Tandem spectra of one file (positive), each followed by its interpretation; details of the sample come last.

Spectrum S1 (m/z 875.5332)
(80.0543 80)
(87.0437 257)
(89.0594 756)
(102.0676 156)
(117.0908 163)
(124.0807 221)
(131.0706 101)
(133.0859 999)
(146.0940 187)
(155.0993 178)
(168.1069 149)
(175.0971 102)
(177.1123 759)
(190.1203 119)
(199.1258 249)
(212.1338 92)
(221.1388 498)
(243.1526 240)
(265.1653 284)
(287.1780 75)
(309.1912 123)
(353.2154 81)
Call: Small ions: 131.0706 C6H11O3+, 89.0594 C4H9O2+, 87.0437 C4H7O2+. Formula: undetermined. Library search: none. RT 4.5 min.

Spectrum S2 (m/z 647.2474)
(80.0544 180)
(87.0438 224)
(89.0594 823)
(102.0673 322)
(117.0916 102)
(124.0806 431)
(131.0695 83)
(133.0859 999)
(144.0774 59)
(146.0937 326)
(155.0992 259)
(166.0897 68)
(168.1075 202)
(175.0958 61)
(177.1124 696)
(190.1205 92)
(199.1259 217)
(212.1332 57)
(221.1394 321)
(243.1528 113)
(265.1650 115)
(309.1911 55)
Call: Small ions: 117.0916 C6H13O2+, 89.0594 C4H9O2+, 87.0438 C4H7O2+. Formula: undetermined. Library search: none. RT 4.7 min.

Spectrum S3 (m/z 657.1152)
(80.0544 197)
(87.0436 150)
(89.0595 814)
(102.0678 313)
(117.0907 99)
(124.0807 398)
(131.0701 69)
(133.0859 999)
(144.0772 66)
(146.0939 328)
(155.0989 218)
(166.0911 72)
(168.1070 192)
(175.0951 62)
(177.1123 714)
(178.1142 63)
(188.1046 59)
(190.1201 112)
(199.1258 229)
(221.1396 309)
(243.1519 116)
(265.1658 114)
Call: Small ions: 89.0595 C4H9O2+, 87.0436 C4H7O2+. Formula: undetermined. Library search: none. RT 4.7 min.

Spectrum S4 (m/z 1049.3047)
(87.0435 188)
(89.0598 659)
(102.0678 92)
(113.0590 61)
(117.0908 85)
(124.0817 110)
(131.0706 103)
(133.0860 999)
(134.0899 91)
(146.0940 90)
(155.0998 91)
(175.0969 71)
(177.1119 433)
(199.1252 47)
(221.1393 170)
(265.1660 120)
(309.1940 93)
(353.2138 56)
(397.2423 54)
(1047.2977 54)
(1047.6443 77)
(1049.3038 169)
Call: Small ions: 131.0706 C6H11O3+, 89.0598 C4H9O2+, 87.0435 C4H7O2+. Formula: undetermined. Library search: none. RT 4.5 min.

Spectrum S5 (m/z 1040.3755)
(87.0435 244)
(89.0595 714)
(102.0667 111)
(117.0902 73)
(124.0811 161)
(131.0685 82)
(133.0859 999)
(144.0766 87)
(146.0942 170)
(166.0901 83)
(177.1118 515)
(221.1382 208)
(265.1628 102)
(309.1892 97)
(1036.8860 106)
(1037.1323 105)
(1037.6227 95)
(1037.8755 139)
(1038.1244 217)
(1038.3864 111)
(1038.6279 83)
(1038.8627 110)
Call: Small ions: 89.0595 C4H9O2+, 87.0435 C4H7O2+. Formula: undetermined. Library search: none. RT 4.6 min.

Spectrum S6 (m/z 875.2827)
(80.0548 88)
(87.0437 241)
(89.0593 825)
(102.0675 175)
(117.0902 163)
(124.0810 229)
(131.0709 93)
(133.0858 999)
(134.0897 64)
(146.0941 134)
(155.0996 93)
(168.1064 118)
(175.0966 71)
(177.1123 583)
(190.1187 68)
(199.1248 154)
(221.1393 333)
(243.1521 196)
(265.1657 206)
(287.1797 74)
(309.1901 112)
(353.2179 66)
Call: Small ions: 131.0709 C6H11O3+, 89.0593 C4H9O2+, 87.0437 C4H7O2+. Formula: undetermined. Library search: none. RT 4.5 min.

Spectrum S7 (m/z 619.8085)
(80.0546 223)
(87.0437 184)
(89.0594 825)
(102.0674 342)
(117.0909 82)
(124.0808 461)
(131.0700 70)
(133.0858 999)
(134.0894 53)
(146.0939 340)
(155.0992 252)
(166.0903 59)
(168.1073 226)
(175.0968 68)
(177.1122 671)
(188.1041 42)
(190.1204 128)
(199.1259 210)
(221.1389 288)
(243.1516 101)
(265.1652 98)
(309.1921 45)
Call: Small ions: 89.0594 C4H9O2+, 87.0437 C4H7O2+. Formula: undetermined. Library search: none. RT 4.6 min.

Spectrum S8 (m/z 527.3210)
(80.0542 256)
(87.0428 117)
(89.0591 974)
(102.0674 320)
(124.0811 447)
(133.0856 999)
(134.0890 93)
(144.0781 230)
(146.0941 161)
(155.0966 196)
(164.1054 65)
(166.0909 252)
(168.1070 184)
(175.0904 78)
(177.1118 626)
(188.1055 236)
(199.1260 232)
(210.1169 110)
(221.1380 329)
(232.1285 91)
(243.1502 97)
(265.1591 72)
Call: Tentative composition C28H47O9+. This scan alone may not settle the call. Confidence 0.77. RT 4.2 min.
Peak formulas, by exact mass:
  265.1591: C19H21O+
  89.0591: C4H9O2+

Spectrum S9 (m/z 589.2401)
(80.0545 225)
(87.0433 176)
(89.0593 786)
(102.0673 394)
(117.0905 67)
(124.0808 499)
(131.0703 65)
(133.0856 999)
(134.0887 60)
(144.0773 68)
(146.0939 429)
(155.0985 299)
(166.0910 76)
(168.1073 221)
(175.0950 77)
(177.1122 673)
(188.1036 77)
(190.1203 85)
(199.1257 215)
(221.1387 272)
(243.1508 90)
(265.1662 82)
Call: Small ions: 131.0703 C6H11O3+, 89.0593 C4H9O2+, 87.0433 C4H7O2+. Formula: undetermined. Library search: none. RT 4.7 min.

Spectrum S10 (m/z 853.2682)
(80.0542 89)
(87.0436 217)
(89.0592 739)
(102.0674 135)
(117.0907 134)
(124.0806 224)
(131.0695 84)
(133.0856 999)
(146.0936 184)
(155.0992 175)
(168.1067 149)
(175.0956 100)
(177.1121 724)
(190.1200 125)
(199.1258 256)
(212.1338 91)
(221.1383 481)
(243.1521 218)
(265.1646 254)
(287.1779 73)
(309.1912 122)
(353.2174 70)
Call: Small ions: 89.0592 C4H9O2+, 87.0436 C4H7O2+. Formula: undetermined. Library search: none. RT 4.5 min.

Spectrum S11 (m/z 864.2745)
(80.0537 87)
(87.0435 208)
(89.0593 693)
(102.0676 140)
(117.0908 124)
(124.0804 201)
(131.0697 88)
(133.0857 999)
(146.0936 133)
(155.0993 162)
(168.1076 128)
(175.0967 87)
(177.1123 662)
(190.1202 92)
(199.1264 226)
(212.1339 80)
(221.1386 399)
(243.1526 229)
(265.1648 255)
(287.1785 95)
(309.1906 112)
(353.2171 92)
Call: Small ions: 89.0593 C4H9O2+, 87.0435 C4H7O2+. Formula: undetermined. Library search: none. RT 4.5 min.

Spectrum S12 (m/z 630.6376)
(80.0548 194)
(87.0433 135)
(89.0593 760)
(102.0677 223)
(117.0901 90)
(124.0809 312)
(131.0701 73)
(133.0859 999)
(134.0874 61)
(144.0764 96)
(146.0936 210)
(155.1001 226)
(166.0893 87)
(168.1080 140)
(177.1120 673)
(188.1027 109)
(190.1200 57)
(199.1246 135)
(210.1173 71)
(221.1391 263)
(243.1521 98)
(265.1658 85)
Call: Small ions: 89.0593 C4H9O2+, 87.0433 C4H7O2+. Formula: undetermined. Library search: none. RT 4.3 min.

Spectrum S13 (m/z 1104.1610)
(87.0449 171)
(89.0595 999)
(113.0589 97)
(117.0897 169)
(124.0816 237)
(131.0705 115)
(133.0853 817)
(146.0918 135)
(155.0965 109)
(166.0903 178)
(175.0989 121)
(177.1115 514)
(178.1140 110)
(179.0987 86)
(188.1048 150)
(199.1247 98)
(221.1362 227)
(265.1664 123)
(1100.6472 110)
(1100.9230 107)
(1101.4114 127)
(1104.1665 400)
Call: Small ions: 146.0918 C5H12N3O2+, 131.0705 C6H11O3+, 89.0595 C4H9O2+, 87.0449 C4H7O2+. Formula: undetermined. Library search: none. RT 4.6 min.

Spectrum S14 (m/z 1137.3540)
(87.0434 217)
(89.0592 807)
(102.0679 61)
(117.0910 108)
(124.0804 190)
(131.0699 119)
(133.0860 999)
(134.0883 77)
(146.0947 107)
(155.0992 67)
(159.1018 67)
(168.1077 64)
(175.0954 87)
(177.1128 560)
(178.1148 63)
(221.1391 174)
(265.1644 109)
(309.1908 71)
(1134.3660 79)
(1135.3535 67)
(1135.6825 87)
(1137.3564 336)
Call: Small ions: 159.1018 C8H15O3+, 89.0592 C4H9O2+, 87.0434 C4H7O2+. Formula: undetermined. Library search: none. RT 4.5 min.

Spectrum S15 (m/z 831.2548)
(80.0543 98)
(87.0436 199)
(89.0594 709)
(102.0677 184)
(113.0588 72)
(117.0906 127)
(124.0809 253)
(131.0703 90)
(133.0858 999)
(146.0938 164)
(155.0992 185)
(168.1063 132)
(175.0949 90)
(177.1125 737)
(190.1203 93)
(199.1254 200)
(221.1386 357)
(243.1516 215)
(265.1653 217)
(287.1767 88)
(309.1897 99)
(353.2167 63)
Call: Small ions: 89.0594 C4H9O2+, 87.0436 C4H7O2+. Formula: undetermined. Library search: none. RT 4.5 min.

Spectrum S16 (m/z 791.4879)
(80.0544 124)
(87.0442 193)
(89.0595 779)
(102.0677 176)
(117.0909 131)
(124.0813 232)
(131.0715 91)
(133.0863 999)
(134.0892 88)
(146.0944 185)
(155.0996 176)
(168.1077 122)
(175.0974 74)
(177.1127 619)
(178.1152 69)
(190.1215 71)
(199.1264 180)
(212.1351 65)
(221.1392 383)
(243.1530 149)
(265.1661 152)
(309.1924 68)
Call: Small ions: 89.0595 C4H9O2+, 87.0442 C4H7O2+. Formula: undetermined. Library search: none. RT 4.5 min.

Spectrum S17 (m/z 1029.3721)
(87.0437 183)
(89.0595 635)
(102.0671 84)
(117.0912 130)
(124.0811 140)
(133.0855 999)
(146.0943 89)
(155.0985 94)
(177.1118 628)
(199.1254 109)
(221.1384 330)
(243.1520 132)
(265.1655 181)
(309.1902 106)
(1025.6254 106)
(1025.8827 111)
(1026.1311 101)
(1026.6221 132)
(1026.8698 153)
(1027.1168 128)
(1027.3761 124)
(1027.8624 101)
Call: Small ions: 117.0912 C6H13O2+, 89.0595 C4H9O2+, 87.0437 C4H7O2+. Formula: undetermined. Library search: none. RT 4.6 min.

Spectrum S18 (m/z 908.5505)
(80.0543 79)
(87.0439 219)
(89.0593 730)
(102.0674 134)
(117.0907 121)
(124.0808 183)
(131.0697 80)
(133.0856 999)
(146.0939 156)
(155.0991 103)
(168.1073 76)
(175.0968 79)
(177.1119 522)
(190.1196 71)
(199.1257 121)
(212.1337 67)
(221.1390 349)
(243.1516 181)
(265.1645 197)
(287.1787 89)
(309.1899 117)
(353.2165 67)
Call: Small ions: 89.0593 C4H9O2+, 87.0439 C4H7O2+. Formula: undetermined. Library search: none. RT 4.5 min.

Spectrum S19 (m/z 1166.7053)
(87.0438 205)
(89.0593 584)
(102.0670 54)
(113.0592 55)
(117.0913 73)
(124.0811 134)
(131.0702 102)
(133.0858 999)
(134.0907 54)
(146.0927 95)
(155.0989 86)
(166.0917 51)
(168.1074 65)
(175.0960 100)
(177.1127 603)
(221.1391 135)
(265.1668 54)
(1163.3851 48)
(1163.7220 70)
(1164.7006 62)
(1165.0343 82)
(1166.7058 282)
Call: Small ions: 117.0913 C6H13O2+, 89.0593 C4H9O2+, 87.0438 C4H7O2+. Formula: undetermined. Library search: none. RT 4.5 min.

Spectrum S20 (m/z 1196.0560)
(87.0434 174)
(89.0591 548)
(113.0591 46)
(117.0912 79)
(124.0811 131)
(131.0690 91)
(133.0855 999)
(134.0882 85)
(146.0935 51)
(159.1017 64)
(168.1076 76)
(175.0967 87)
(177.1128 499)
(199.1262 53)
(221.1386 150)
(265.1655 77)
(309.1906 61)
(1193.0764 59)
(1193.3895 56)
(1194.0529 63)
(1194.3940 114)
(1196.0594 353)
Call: Small ions: 159.1017 C8H15O3+, 117.0912 C6H13O2+, 89.0591 C4H9O2+, 87.0434 C4H7O2+. Formula: undetermined. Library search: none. RT 4.5 min.

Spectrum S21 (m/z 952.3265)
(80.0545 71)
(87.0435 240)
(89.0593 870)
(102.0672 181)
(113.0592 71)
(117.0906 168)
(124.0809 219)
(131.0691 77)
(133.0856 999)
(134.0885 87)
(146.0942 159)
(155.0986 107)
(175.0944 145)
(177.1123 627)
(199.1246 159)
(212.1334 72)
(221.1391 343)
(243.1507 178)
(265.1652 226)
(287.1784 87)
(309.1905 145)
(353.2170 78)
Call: Small ions: 89.0593 C4H9O2+, 87.0435 C4H7O2+. Formula: undetermined. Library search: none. RT 4.6 min.

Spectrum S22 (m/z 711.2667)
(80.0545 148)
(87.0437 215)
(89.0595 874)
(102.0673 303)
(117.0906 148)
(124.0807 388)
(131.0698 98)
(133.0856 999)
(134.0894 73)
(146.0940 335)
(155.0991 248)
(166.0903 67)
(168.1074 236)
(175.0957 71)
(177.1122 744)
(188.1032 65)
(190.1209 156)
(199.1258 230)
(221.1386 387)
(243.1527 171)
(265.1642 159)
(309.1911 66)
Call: Small ions: 89.0595 C4H9O2+, 87.0437 C4H7O2+. Formula: undetermined. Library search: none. RT 4.6 min.

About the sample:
Organism: Homo sapiens
MS platform: maXis impact HD
Study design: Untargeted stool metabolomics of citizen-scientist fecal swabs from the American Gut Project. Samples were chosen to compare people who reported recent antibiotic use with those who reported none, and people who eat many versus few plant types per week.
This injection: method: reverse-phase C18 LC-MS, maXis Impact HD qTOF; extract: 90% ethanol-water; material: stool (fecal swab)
Title: American Gut Phase 1 - Metabolomics
